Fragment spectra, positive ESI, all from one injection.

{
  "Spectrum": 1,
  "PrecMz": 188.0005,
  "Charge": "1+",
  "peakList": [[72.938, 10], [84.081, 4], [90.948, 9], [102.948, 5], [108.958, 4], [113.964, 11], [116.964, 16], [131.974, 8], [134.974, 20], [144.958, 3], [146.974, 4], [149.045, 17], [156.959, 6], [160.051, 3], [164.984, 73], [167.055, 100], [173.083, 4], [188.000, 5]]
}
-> Reads as inorganic or metal-containing ion. Observed at 15 s.

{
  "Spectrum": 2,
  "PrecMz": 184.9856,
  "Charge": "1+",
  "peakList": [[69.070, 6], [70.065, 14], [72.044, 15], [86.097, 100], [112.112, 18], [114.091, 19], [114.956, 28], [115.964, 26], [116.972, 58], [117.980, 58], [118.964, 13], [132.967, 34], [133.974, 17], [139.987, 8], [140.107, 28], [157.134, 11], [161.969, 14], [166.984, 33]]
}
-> Reads as inorganic or metal-containing ion. Observed at 15 s.

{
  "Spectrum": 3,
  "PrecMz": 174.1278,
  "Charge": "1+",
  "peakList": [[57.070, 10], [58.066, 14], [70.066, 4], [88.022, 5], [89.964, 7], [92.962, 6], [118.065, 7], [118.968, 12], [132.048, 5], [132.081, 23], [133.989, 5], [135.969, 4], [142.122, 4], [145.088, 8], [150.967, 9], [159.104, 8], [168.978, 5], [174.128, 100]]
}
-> Best ion formula, uncertain: C12H16N+. Observed at 15 s.

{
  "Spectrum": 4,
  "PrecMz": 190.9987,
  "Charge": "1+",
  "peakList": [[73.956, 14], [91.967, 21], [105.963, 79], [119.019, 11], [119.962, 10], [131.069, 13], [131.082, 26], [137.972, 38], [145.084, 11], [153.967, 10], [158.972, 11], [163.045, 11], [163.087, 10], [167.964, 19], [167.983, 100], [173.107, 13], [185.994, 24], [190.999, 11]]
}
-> Mass differences fit CH4O to 158.972. Formula: undetermined. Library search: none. Observed at 16 s.

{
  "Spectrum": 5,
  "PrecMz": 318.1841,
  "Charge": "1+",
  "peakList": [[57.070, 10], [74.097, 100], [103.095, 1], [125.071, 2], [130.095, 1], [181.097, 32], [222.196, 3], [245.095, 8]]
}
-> Candidate ion formulas, none certain: C14H28N3O3S+, score 0.75. The first would be C14H27N3O3S as [M+H]+. Assuming C14H28N3O3S+: main product ions: 245.095 C10H17N2O3S+, 181.097 C9H13N2O2+, 74.097 C4H12N+, 57.070 C4H9+. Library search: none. Observed at 20 s.

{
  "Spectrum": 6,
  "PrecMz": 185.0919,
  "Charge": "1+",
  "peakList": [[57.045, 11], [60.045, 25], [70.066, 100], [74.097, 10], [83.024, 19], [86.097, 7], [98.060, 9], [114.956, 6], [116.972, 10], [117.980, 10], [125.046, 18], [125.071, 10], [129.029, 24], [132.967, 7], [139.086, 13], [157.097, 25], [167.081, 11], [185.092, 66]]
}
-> Ion formula C8H13N2O3+; adduct and structure open. Observed at 20 s.
Assigned peaks: m/z 185.092 C8H13N2O3+ precursor; m/z 167.081 C8H11N2O2+ loss of H2O; m/z 157.097 C7H13N2O2+ loss of CO; m/z 139.086 C7H11N2O+ loss of CH2O2; m/z 129.029 C4H5N2O3+ loss of C4H8; m/z 125.071 C6H9N2O+ loss of C2H4O2; m/z 98.060 C5H8NO+ loss of C3H5NO2; m/z 86.097 C5H12N+ loss of C3HNO3; m/z 83.024 C3H3N2O+; m/z 70.066 C4H8N+; m/z 60.045 C2H6NO+; m/z 57.045 C2H5N2+

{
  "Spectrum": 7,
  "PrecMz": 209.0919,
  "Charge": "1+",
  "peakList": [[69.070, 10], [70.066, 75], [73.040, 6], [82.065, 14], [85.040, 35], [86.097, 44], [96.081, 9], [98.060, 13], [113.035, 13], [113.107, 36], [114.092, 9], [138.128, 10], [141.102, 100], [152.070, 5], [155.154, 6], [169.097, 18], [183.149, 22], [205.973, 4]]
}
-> Best ion formula, uncertain: C10H13N2O3+. Observed at 20 s.
Assigned peaks: m/z 152.070 C8H10NO2+ loss of C2H3NO; m/z 113.035 C4H5N2O2+ loss of C6H8O; m/z 98.060 C5H8NO+; m/z 96.081 C6H10N+; m/z 85.040 C3H5N2O+; m/z 82.065 C5H8N+; m/z 73.040 C2H5N2O+; m/z 70.066 C4H8N+; m/z 69.070 C5H9+
Chance of each structure: 33% 1,7-diazatricyclo[7.3.0.03,7]dodecane-2,6,8-trione, O=C1C2CCC(=O)N2C(=O)C2CCCN12 as [M+H]+; 7% Cyclo(Pro-Glu), O=C(O)CCC1NC(=O)C2CCCN2C1=O as [M+H-H2O]+; 60% none of these

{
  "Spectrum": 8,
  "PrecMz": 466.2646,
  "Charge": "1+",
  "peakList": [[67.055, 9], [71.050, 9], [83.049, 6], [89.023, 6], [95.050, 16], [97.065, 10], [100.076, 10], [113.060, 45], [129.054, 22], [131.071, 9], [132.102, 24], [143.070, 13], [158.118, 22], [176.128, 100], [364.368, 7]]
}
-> Best ion formula, uncertain: C21H40NO10+. This ion alone may not settle the call. Observed at 21 s.
Assigned peaks: m/z 176.128 C8H18NO3+; m/z 158.118 C8H16NO2+; m/z 143.070 C7H11O3+; m/z 132.102 C6H14NO2+; m/z 131.071 C6H11O3+; m/z 129.054 C6H9O3+; m/z 113.060 C6H9O2+; m/z 100.076 C5H10NO+; m/z 97.065 C6H9O+; m/z 95.050 C6H7O+; m/z 89.023 C3H5O3+; m/z 83.049 C5H7O+; m/z 71.050 C4H7O+; m/z 67.055 C5H7+

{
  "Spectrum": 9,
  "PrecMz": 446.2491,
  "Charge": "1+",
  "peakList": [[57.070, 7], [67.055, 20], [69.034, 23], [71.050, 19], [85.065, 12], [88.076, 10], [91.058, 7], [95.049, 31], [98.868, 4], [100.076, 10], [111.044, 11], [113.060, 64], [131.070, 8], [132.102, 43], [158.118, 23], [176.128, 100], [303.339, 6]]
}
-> Low-mass fragments fit 158.118 C8H16NO2+, 132.102 C6H14NO2+, 131.070 C6H11O3+, 113.060 C6H9O2+, 111.044 C6H7O2+, 100.076 C5H10NO+, 95.049 C6H7O+, 88.076 C4H10NO+, 85.065 C5H9O+, 71.050 C4H7O+, 69.034 C4H5O+, 67.055 C5H7+. Formula: undetermined. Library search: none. Observed at 22 s.

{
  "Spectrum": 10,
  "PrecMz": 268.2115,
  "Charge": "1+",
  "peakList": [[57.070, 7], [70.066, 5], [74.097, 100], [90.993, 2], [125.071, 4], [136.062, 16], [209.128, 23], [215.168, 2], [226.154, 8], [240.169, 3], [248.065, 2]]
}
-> Low-mass fragments fit 74.097 C4H12N+. Formula: undetermined. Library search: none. Observed at 27 s.

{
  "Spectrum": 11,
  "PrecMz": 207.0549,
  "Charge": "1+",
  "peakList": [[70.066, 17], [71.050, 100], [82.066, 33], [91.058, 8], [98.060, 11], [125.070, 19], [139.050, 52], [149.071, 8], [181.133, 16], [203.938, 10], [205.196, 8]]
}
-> Low-mass fragments fit 98.060 C5H8NO+, 82.066 C5H8N+, 71.050 C4H7O+, 70.066 C4H8N+. Often a marker: 70.066 (proline immonium); isomers are possible. Formula: undetermined. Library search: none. Observed at 31 s.

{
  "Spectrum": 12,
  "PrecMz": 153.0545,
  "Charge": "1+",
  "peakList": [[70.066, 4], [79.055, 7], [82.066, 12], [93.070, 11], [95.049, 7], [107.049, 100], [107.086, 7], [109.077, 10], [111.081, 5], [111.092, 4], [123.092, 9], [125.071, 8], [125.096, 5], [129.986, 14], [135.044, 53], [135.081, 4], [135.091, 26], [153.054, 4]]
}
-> Best ion formula, uncertain: C8H9O3+. Possibly formed in the source. Observed at 35 s.
Assigned peaks: m/z 153.054 C8H9O3+ precursor; m/z 135.044 C8H7O2+ loss of H2O; m/z 107.049 C7H7O+ loss of CH2O2; m/z 95.049 C6H7O+ loss of C2H2O2; m/z 79.055 C6H7+ loss of C2H2O3

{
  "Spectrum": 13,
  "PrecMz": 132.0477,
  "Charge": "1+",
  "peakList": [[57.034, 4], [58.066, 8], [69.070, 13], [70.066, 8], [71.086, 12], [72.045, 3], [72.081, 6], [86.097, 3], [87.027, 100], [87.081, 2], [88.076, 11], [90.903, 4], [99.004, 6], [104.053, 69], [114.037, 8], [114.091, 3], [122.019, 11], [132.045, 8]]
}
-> C5H10NOS+; most likely C5H9NOS as [M+H]+. No structure assigned. Observed at 38 s.
Assigned peaks: m/z 114.037 C5H8NS+ loss of H2O; m/z 104.053 C4H10NS+ loss of CO; m/z 88.076 C4H10NO+ loss of CS; m/z 87.027 C4H7S+ loss of CH3NO; m/z 72.081 C4H10N+ loss of COS; m/z 70.066 C4H8N+ loss of CH2OS; m/z 69.070 C5H9+ loss of HNOS; m/z 58.066 C3H8N+ loss of C2H2OS; m/z 57.034 C3H5O+ loss of C2H5NS
Chance of each structure for C5H9NOS [M+H]+: 9% 3-aminothian-2-one, NC1CCCSC1=O; 7% 3-amino-4-methylthiolan-2-one, CC1CSC(=O)C1N; 84% none of these

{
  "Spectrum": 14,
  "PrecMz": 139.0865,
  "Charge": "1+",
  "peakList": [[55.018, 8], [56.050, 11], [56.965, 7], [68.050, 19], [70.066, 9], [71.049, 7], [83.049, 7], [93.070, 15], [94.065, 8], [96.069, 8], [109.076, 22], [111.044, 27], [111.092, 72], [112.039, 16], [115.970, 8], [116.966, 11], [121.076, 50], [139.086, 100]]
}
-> Best ion formula, uncertain: C7H11N2O+. Observed at 46 s.
Assigned peaks: m/z 139.086 C7H11N2O+ precursor; m/z 121.076 C7H9N2+ loss of H2O; m/z 111.092 C6H11N2+ loss of CO; m/z 109.076 C6H9N2+ loss of CH2O; m/z 94.065 C6H8N+ loss of CH3NO; m/z 83.049 C5H7O+ loss of C2H4N2; m/z 71.049 C4H7O+ loss of C3H4N2; m/z 70.066 C4H8N+ loss of C3H3NO; m/z 68.050 C4H6N+ loss of C3H5NO; m/z 56.050 C3H6N+ loss of C4H5NO; m/z 55.018 C3H3O+ loss of C4H8N2

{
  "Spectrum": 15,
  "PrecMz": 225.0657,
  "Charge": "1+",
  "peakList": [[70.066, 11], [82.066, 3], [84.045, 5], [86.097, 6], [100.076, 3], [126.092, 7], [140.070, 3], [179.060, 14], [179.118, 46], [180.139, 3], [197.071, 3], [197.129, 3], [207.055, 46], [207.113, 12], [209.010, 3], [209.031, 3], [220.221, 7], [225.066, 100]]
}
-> C13H9N2O2+; most likely C13H8N2O2 as [M+H]+. No structure assigned. Observed at 51 s.

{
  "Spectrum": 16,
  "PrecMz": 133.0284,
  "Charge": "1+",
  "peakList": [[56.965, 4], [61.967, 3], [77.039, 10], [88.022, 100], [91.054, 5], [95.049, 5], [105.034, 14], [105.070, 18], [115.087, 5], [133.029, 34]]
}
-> Best ion formula, uncertain: C8H5O2+. The call may need more than this one scan. Much of the strong signal is not assigned to this ion. Observed at 55 s.

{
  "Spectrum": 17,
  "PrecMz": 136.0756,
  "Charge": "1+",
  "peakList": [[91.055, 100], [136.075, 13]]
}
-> Ion formula C8H10NO+; adduct and structure open. This scan alone may not settle the call. Observed at 62 s.
Assigned peaks: m/z 136.075 C8H10NO+ precursor; m/z 91.055 C7H7+ loss of CH3NO

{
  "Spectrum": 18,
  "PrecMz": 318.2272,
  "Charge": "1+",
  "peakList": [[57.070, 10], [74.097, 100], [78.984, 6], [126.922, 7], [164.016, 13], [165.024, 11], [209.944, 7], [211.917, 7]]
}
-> Best ion formula, uncertain: C16H32NO5+. This scan alone may not settle the call. Observed at 68 s.
Assigned peaks: m/z 74.097 C4H12N+; m/z 57.070 C4H9+
Chance of each structure for C16H31NO5 [M+H]+: 14% CCN(CC)C(C)CC(C)(C)OC(=O)OC(=O)OC(C)(C)C; 86% none of these

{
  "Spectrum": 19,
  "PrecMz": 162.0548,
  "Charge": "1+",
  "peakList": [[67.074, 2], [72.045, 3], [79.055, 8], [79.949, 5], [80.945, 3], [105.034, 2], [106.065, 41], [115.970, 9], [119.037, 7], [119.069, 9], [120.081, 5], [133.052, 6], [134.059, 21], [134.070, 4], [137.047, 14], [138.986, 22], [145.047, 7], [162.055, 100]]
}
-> Ion formula C9H8NO2+; adduct and structure open. Observed at 80 s.

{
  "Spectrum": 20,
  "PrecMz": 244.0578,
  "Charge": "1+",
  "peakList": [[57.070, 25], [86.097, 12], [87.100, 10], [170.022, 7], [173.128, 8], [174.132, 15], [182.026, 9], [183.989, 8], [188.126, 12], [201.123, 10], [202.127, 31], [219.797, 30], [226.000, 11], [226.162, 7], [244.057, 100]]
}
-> Low-mass fragments fit 86.097 C5H12N+, 57.070 C4H9+. Often a marker: 86.097 (leucine or isoleucine immonium); isomers are possible. Formula: undetermined. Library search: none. Observed at 84 s.

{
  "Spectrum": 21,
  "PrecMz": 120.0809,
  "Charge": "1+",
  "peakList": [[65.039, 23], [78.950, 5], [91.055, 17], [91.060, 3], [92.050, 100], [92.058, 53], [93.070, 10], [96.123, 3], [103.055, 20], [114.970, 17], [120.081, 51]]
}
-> Mass differences fit NH3 to 103.055, HCN to 93.070, C2H4 to 92.050. Low-mass fragments fit 103.055 C8H7+, 93.070 C7H9+, 92.050 C6H6N+, 91.055 C7H7+. Often a marker: 91.055 (benzyl or tropylium); isomers are possible. Formula: undetermined. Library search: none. Observed at 85 s.

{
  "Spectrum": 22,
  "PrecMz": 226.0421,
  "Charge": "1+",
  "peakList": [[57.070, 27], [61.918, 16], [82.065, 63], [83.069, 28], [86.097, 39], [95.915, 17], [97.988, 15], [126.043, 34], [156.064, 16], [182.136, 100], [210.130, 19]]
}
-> Formula: undetermined. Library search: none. Observed at 92 s.

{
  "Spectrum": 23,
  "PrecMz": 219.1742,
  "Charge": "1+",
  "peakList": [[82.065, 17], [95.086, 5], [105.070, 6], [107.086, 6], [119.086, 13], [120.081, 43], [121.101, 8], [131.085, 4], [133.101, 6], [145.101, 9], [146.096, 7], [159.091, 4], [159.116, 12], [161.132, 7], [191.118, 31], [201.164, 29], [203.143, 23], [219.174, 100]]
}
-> Mass differences fit H2O to 201.164. Low-mass fragments fit 161.132 C12H17+, 146.096 C10H12N+, 145.101 C11H13+, 133.101 C10H13+, 131.085 C10H11+, 121.101 C9H13+, 119.086 C9H11+, 107.086 C8H11+, 105.070 C8H9+, 95.086 C7H11+. Formula: undetermined. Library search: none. Observed at 97 s.

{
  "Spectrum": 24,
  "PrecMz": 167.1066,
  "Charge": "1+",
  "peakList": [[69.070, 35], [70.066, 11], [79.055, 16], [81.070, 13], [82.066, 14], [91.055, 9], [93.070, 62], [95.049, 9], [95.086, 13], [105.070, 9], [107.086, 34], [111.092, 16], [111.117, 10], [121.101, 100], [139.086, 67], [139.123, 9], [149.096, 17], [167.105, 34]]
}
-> Mass differences fit H2O to 149.096, CH2O2 to 121.101, C2H4O2 to 107.086. Low-mass fragments fit 149.096 C10H13O+, 139.086 C7H11N2O+, 121.101 C9H13+, 111.117 C8H15+, 111.092 C6H11N2+, 107.086 C8H11+, 105.070 C8H9+, 95.086 C7H11+, 95.049 C6H7O+, 93.070 C7H9+, 91.055 C7H7+, 81.070 C6H9+, 79.055 C6H7+, 69.070 C5H9+. Formula: undetermined. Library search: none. Observed at 99 s.

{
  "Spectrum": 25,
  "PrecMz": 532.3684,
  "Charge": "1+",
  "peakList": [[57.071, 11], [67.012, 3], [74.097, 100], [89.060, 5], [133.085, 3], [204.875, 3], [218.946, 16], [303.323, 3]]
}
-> Low-mass fragments fit 89.060 C4H9O2+, 74.097 C4H12N+. Formula: undetermined. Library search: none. Observed at 112 s.

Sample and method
Organism or sample type: Streptomyces sp.
Acquired on: Q Exactive HF
Dataset: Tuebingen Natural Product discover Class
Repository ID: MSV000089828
